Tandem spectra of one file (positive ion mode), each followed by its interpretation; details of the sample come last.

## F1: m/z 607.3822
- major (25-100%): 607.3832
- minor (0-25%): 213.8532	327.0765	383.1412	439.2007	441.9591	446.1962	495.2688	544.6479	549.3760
Best ion formula, uncertain: C32H56NaO9+. Another ion of the same compound would help confirm this. It comes off at 14.7 min.

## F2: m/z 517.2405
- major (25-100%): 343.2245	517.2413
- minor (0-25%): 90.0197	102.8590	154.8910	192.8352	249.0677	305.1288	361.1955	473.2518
Best ion formula, uncertain: C26H38NaO9+. It comes off at 14.8 min.
Fragment ions: 343.2245: C20H32NaO3+; 473.2518: C25H38NaO7+ (CO2 lost); 517.2413: precursor

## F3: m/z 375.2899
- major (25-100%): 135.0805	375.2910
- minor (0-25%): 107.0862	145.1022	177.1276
Ion C24H39O3+, likely [M+H]+ of C24H38O3; structure open. It comes off at 15.2 min.
Structure candidates for C24H38O3 [M+H]+, most likely first: 0.30 CCC=CCC=CCC=CCC=CCC=CCCCCOC(CC)C(=O)O; 0.11 CC(=CCCC(C)(O)CCC1=C(C)C(=O)C(C)=C(C)C1=O)CCCC(C)C; 0.05 CC(CCCC(C)(C)O)CC(=O)C(c1ccc(C(C)(C)C)cc1)C(C)C=O; 0.54 something else
Fragment ions: 107.0862: C8H11+; 135.0805: C9H11O+; 145.1022: C11H13+; 177.1276: C12H17O+; 375.2910: precursor

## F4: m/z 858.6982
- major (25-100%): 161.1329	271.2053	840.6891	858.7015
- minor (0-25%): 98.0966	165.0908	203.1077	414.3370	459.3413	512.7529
Neutral losses: H2O to 840.6891. Low-mass fragments fit 161.1329 C12H17+, 98.0966 C6H12N+. No confident formula. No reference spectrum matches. It comes off at 15.3 min.

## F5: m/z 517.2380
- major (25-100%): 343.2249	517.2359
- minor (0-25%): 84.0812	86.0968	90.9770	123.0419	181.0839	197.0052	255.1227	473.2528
Low-mass fragments fit 86.0968 C5H12N+, 84.0812 C5H10N+. No confident formula. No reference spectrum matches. It comes off at 15.5 min.

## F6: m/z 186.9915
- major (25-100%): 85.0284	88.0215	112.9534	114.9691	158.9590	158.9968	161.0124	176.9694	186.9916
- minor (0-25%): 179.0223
Neutral losses: CO to 158.9968. No confident formula. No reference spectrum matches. It comes off at 15.9 min.

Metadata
Species named by the depositors: Solanum lycopersicum
Mass spectrometer: Q Exactive
Material: soil
Method: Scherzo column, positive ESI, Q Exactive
Extract: methanol-water (1:1)
Study: Tomato Endophyte Positive Mode
